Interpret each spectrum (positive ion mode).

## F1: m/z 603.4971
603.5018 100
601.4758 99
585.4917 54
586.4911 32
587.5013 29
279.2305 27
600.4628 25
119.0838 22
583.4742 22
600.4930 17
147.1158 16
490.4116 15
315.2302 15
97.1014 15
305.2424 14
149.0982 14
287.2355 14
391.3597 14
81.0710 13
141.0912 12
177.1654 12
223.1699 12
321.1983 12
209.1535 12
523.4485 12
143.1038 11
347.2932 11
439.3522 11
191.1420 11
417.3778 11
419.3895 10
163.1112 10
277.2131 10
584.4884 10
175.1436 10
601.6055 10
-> Best ion formula, uncertain: C38H67O5+. Retention time: 729 s.

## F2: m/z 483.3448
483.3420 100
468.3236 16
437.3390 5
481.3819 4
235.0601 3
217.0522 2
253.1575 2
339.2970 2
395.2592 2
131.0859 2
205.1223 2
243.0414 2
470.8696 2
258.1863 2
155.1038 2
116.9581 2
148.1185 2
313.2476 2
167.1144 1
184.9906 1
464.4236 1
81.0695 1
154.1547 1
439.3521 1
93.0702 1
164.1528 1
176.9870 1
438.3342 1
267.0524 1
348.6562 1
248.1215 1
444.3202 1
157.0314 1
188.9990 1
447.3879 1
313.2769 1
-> Neutral losses: CH2O2 to 437.3390. Low-mass fragments fit 131.0859 C10H11+, 93.0702 C7H9+, 81.0695 C6H9+. Retention time: 729 s.

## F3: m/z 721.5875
184.0732 100 C5H15NO4P+
721.5859 26 precursor
685.4340 17
719.5408 6
185.0767 5
718.5331 3
686.4460 3
124.9993 2
-> A weak lead: PC O-31:1, C39H78NO7P, [M+NH4]+. A better scan would help confirm this. Confidence 0.69. Retention time: 718 s.

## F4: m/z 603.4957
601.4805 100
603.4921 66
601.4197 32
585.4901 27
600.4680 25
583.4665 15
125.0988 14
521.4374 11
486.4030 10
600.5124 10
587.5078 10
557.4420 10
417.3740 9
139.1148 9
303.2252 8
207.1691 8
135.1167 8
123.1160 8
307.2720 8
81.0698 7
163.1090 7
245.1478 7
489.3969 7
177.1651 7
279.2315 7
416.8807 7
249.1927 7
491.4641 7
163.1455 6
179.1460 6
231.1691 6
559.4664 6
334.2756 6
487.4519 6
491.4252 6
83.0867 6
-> Low-mass fragments fit 135.1167 C10H15+, 81.0698 C6H9+. Retention time: 723 s.

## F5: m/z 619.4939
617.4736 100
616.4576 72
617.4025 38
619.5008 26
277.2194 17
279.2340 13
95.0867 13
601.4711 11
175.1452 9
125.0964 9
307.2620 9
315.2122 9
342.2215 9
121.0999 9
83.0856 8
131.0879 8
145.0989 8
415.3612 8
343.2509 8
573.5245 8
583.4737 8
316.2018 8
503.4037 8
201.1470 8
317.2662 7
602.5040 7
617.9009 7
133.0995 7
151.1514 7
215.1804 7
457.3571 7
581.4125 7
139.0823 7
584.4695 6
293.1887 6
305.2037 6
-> Best ion formula, uncertain: C38H67O6+. Retention time: 722 s.

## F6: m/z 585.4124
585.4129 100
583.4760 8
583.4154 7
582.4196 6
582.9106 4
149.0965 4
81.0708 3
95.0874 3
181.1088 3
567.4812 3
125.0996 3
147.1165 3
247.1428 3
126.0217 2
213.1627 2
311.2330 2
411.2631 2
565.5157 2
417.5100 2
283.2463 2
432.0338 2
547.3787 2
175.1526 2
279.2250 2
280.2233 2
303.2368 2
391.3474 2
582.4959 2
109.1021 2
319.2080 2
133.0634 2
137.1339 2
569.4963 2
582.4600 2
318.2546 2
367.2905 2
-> Low-mass fragments fit 149.0965 C10H13O+, 147.1165 C11H15+, 109.1021 C8H13+, 81.0708 C6H9+. Retention time: 721 s.

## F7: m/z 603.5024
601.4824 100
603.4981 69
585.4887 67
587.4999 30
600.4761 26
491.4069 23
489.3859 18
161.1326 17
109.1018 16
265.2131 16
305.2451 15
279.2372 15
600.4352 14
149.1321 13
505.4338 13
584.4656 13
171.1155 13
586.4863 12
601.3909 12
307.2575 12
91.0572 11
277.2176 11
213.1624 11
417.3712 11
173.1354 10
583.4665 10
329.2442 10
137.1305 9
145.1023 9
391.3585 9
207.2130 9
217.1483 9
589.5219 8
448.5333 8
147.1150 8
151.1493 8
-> Low-mass fragments fit 161.1326 C12H17+, 149.1321 C11H17+, 109.1018 C8H13+. Retention time: 728 s.

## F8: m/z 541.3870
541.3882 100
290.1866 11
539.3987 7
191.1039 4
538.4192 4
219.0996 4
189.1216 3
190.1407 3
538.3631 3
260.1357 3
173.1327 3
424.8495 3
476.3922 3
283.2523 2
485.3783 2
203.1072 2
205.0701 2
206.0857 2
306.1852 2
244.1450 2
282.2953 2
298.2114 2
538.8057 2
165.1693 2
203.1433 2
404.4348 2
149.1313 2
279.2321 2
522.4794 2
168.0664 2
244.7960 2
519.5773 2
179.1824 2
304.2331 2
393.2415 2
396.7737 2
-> Best ion formula, uncertain: C34H53O5+. A better scan would help confirm this. Retention time: 718 s.

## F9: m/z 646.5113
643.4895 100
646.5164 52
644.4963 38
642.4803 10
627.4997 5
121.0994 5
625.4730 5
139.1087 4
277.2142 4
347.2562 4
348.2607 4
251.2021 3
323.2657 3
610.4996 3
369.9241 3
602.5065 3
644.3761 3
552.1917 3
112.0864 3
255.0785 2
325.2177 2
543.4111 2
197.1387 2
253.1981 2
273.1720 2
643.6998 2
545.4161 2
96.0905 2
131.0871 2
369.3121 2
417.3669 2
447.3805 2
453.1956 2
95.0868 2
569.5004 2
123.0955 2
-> Best ion formula, uncertain: C40H69O6+. What was isolated is the M+1 isotope of that ion. Retention time: 726 s.

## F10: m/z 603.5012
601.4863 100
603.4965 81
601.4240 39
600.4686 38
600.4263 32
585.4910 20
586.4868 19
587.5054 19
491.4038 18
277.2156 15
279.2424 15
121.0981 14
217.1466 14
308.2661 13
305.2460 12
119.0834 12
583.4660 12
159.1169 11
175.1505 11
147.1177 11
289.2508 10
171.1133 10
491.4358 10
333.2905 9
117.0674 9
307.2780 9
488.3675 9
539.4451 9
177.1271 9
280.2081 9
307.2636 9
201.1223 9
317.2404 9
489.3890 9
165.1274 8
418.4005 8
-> Best ion formula, uncertain: C38H67O5+. A better scan would help confirm this. Retention time: 726 s.

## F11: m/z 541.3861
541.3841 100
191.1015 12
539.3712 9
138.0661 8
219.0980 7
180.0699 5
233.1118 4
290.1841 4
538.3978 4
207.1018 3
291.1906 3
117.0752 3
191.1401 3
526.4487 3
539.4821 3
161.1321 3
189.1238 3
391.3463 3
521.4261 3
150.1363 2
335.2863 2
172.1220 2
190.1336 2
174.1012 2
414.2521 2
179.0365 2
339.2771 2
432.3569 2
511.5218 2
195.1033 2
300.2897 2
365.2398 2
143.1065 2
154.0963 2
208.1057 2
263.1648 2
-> Low-mass fragments fit 161.1321 C12H17+, 138.0661 C6H8N3O+. Retention time: 719 s.

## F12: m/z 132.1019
86.0970 100 C5H12N+
132.1018 82 precursor
115.9644 12
121.9433 7
111.0201 7
88.0054 6
121.9621 6
-> Ion C6H14NO2+, likely [M+H]+ of C6H13NO2; structure open. A better scan would help confirm this. Confidence 0.92. Retention time: 722 s.
Possible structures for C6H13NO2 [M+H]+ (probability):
- Isoleucine, CCC(C)C(N)C(=O)O 0.16
- Leucine, CC(C)CC(N)C(=O)O 0.04
- something else 0.80

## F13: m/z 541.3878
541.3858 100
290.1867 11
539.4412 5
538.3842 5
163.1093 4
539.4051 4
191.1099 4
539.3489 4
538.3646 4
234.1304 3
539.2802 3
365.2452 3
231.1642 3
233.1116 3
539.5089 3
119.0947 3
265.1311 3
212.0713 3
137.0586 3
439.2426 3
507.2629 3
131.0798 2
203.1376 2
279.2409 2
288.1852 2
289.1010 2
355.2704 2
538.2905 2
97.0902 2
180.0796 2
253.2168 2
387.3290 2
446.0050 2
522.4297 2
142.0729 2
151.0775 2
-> Best ion formula, uncertain: C34H53O5+. A better scan would help confirm this. Retention time: 720 s.

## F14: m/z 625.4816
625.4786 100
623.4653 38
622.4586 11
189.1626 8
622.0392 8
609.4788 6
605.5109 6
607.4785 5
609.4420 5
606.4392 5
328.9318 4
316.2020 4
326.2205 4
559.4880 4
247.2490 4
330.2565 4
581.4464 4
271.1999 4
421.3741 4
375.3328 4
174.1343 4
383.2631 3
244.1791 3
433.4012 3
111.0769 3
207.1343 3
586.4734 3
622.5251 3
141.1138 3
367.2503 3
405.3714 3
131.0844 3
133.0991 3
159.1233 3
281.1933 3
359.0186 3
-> Low-mass fragments fit 174.1343 C6H16N5O+, 159.1233 C6H15N4O+. Retention time: 726 s.

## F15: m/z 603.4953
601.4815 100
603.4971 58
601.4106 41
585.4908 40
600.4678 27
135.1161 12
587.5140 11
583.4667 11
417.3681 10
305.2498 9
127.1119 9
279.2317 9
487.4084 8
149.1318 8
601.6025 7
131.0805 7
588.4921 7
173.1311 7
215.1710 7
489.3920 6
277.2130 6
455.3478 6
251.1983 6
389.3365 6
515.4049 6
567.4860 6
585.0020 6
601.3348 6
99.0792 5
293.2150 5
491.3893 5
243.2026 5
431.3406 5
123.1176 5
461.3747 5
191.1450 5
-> Best ion formula, uncertain: C38H67O5+. A better scan would help confirm this. Retention time: 724 s.

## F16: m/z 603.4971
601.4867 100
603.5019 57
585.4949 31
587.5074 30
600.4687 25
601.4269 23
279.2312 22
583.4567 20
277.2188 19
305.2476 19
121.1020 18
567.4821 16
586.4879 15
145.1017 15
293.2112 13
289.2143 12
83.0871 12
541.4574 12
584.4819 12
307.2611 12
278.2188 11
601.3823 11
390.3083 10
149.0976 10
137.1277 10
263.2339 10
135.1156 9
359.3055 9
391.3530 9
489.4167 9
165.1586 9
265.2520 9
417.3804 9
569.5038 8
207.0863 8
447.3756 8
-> Best ion formula, uncertain: C38H67O5+. Retention time: 727 s.

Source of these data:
Species: Mus musculus
Mass spectrometer: maXis
Preparation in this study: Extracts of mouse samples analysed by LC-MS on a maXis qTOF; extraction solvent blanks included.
Study design: Mouse liver samples from models of steatohepatitis progressing to hepatocellular carcinoma (MUP-uPA diet model and STAM model) with different immune-deficient genotypes. Metabolomics compares genotypes against wild type.
Project: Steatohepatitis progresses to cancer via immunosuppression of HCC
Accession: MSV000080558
